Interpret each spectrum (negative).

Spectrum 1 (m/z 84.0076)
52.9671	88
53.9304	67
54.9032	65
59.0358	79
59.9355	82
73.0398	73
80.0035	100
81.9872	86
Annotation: Reads as inorganic or metal-containing ion. Estimated probability 0.65. Retention 192 s. Energy setting: 35.

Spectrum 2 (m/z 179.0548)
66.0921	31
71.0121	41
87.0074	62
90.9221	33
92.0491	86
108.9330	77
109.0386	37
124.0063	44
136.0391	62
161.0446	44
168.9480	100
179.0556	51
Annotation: Ion formula C6H11O6-; adduct and structure open. A better scan would help confirm this. Much of the strong signal is not assigned to this ion. Retention 465 s. Energy setting: 35.

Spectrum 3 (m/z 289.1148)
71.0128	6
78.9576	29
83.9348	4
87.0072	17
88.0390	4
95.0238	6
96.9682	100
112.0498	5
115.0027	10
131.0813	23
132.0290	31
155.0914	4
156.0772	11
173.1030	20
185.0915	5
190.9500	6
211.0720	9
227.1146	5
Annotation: Ion formula probably C10H17N4O6-. Much of the strong signal is not assigned to this ion. The spectrum may be mixed. Retention 571 s. Energy setting: 35.

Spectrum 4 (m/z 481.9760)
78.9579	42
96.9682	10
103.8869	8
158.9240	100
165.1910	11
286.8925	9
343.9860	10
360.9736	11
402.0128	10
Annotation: Ion formula probably C9H15N3O14P3-. Much of the strong signal is not assigned to this ion. Retention 702 s. Energy setting: 35.

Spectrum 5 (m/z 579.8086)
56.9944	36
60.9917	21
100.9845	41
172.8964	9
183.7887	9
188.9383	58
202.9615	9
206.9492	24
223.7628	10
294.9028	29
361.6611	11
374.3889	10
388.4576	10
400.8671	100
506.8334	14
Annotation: Reads as inorganic or metal-containing ion. Estimated probability 0.80. Retention 1003 s. Energy setting: 35.

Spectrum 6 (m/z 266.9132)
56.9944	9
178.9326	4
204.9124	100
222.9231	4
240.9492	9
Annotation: Reads as inorganic or metal-containing ion. Estimated probability 0.65. Retention 1036 s. Energy setting: 35.

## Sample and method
Source: Mus musculus
Instrument: Thermo Q Exactive Orbitrap
Study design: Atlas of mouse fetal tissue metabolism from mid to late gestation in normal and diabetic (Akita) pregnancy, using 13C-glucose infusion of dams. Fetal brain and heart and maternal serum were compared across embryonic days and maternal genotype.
Treatment: 13C-glucose infusion of dam for 3 hours
Material: fetal brain
Health: normal pregnancy (euglycemic)
Time: embryonic day 10
Genotype: wild type dam
Data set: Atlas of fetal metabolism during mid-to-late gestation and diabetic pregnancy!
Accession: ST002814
